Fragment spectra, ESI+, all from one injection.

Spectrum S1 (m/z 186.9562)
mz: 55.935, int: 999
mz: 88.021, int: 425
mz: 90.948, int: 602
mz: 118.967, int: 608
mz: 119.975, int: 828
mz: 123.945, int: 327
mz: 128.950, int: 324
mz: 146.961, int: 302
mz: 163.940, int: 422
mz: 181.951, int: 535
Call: Likely inorganic or metal-containing ion. Confidence 0.80. Retention time: 142 s.

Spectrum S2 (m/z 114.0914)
mz: 55.935, int: 46
mz: 68.049, int: 145 C4H6N+ (loss of C2H6O)
mz: 69.070, int: 70 C5H9+ (loss of CH3NO)
mz: 72.044, int: 26 C3H6NO+ (loss of C3H6)
mz: 72.937, int: 155
mz: 79.054, int: 73 C6H7+ (loss of H2O + NH3)
mz: 86.060, int: 95 C4H8NO+ (loss of C2H4)
mz: 90.947, int: 80
mz: 96.081, int: 46 C6H10N+ (loss of H2O)
mz: 114.091, int: 999 C6H12NO+ (precursor)
Call: C6H12NO+; most likely C6H11NO as [M+H]+. No structure assigned. Confidence 0.73. Retention time: 140 s.
Chance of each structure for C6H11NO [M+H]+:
Caprolactam, OC1=NCCCCC1 0.42
cyclopentanecarboxamide, NC(=O)C1CCCC1 0.03
2-hydroxyhexanenitrile, CCCCC(O)C#N 0.03
other 0.52

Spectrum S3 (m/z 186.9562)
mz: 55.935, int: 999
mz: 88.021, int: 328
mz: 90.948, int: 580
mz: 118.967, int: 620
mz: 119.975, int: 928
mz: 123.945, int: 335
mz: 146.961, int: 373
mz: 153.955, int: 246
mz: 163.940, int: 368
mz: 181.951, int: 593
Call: Likely inorganic or metal-containing ion. Confidence 0.80. Retention time: 138 s.

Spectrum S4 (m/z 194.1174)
mz: 58.065, int: 166 C3H8N+ (loss of C8H8O2)
mz: 107.049, int: 207 C7H7O+ (loss of C4H9NO)
mz: 110.059, int: 62 C6H8NO+ (loss of C5H8O)
mz: 120.081, int: 221
mz: 135.044, int: 820 C8H7O2+ (loss of C3H9N)
mz: 148.076, int: 90 C9H10NO+ (loss of C2H6O)
mz: 149.060, int: 76 C9H9O2+ (loss of C2H7N)
mz: 165.064, int: 126
mz: 176.071, int: 61
mz: 194.117, int: 999 C11H16NO2+ (precursor)
Call: Tentatively (4-carboxyphenyl)methyl-trimethylazanium, C[N+](C)(C)Cc1ccc(C(=O)O)cc1 (C11H16NO2, [M]+). Confidence 0.53. Retention time: 135 s.
Chance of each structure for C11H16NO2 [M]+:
(4-carboxyphenyl)methyl-trimethylazanium, C[N+](C)(C)Cc1ccc(C(=O)O)cc1 0.53
(3-carboxyphenyl)methyl-trimethylazanium, C[N+](C)(C)Cc1cccc(C(=O)O)c1 0.06
other 0.41

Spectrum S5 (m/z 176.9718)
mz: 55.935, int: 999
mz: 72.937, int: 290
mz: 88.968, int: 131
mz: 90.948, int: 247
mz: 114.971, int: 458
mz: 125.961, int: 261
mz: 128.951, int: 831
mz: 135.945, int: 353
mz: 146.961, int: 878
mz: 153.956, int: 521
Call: Likely inorganic or metal-containing ion. Confidence 0.80. Retention time: 138 s.

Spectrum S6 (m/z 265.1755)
mz: 72.044, int: 107 C3H6NO+ (loss of C8H19NO4)
mz: 85.065, int: 75 C5H9O+ (loss of C6H16N2O4)
mz: 90.055, int: 790 C3H8NO2+ (loss of C8H17NO3)
mz: 116.034, int: 92 C4H6NO3+ (loss of C7H19NO2)
mz: 122.071, int: 251
mz: 124.076, int: 155 C7H10NO+ (loss of C4H15NO4)
mz: 142.086, int: 68 C7H12NO2+ (loss of C4H13NO3)
mz: 184.096, int: 170 C9H14NO3+ (loss of C2H11NO2)
mz: 202.107, int: 216 C9H16NO4+ (loss of C2H9NO)
mz: 220.118, int: 999 C9H18NO5+ (loss of C2H7N)
Call: C11H25N2O5+; most likely C11H21NO5 as [M+NH4]+. No structure assigned. Class: Carboxylic acids and derivatives. Confidence 0.85. Retention time: 139 s.
Chance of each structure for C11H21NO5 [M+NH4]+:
CCOC(=O)CCNC(=O)C(O)C(C)(C)CO 0.18
CCOCC(C)(C)C(O)C(=O)NCCC(=O)O 0.04
other 0.78

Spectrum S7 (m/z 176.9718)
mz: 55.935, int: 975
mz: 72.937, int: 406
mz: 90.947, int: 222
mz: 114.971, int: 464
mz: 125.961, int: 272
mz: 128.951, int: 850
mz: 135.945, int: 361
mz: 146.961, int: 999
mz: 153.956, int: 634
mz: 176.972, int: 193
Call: Likely inorganic or metal-containing ion. Confidence 0.80. Retention time: 142 s.

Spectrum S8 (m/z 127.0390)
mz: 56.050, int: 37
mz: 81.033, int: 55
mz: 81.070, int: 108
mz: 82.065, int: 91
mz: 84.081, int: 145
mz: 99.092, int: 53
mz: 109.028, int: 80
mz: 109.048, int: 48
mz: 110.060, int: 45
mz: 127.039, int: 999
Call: Losses from the precursor: H2O to 109.028, CH2O2 to 81.033. Fragments with one fitting formula: 109.028 C6H5O2+, 81.033 C5H5O+. Retention time: 136 s.

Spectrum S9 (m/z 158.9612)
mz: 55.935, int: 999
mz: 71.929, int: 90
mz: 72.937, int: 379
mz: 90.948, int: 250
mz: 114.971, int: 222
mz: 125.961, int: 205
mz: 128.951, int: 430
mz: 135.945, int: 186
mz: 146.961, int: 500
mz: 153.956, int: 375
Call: Likely inorganic or metal-containing ion. Confidence 0.80. Retention time: 141 s.

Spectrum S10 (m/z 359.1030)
mz: 61.011, int: 73 C2H5S+
mz: 72.044, int: 245 C3H6NO+
mz: 88.021, int: 227 C3H6NS+
mz: 99.055, int: 97 C4H7N2O+
mz: 132.048, int: 213 C5H10NOS+ from *CCC(=O)NCCS
mz: 142.086, int: 116 C7H12NO2+
mz: 159.058, int: 86 C6H11N2OS+
mz: 243.116, int: 46
mz: 261.126, int: 999 C11H21N2O3S+ from *CC(C)(C)C(O)C(=O)NCCC(=O)NCCS
mz: 359.102, int: 82 C11H24N2O7PS+ (precursor)
Call: [M+H]+ of C11H23N2O7PS, probably Phosphopantetheine, CC(C)(COP(=O)(O)O)C(O)C(=O)NCCC(=O)NCCS. Class: Organic phosphoric acids and derivatives. Confidence 0.80. Retention time: 135 s.
Chance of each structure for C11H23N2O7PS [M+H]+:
Phosphopantetheine, CC(C)(COP(=O)(O)O)C(O)C(=O)NCCC(=O)NCCS 0.80
other 0.20

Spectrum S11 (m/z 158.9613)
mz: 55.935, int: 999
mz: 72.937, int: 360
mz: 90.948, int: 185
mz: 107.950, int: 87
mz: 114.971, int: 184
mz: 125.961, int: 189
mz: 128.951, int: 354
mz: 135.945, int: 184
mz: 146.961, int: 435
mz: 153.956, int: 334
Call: Likely inorganic or metal-containing ion. Confidence 0.80. Retention time: 134 s.

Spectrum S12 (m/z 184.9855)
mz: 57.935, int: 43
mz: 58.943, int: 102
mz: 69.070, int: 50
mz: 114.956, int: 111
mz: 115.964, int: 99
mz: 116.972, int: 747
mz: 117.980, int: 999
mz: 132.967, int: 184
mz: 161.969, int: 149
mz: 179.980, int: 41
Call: Likely inorganic or metal-containing ion. Confidence 0.80. Retention time: 138 s.

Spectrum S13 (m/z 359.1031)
mz: 72.044, int: 161 C3H6NO+
mz: 88.021, int: 220 C3H6NS+
mz: 99.056, int: 68 C4H7N2O+
mz: 124.076, int: 51 C7H10NO+
mz: 132.048, int: 150 C5H10NOS+ from *CCC(=O)NCCS
mz: 142.086, int: 119 C7H12NO2+
mz: 159.059, int: 75 C6H11N2OS+
mz: 184.097, int: 55 C9H14NO3+ (loss of C2H10NO4PS)
mz: 243.117, int: 55 C9H24O3PS+ (loss of C2N2O4)
mz: 261.126, int: 999 C11H21N2O3S+ from *CC(C)(C)C(O)C(=O)NCCC(=O)NCCS
Call: [M+H]+ of C11H23N2O7PS, probably Phosphopantetheine, CC(C)(COP(=O)(O)O)C(O)C(=O)NCCC(=O)NCCS. Class: Organic phosphoric acids and derivatives. Confidence 0.80. Retention time: 138 s.
Chance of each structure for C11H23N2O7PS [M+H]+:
Phosphopantetheine, CC(C)(COP(=O)(O)O)C(O)C(=O)NCCC(=O)NCCS 0.80
other 0.20

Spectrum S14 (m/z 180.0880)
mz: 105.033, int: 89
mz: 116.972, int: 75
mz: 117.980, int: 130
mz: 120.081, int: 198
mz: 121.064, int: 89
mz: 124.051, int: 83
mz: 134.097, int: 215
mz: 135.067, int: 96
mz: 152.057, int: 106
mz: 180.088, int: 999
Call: Ion formula C7H10N5O+; adduct and structure open. This scan alone may not settle the call. Retention time: 137 s.

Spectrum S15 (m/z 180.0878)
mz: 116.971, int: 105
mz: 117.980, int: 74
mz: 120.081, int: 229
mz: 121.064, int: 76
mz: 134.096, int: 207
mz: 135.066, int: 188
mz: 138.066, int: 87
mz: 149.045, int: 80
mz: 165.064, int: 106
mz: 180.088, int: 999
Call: Ion formula C7H10N5O+; adduct and structure open. This scan alone may not settle the call. Retention time: 141 s.

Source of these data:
Sample origin: Mus musculus
Acquired on: Q Exactive
Study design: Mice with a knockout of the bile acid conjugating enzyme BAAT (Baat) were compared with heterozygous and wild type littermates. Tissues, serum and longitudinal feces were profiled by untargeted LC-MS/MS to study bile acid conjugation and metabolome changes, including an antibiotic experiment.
Sample metadata: extract: 70% methanol; material: liver; genotype: wild type
Dataset: BAAT knockout mouse metabolome
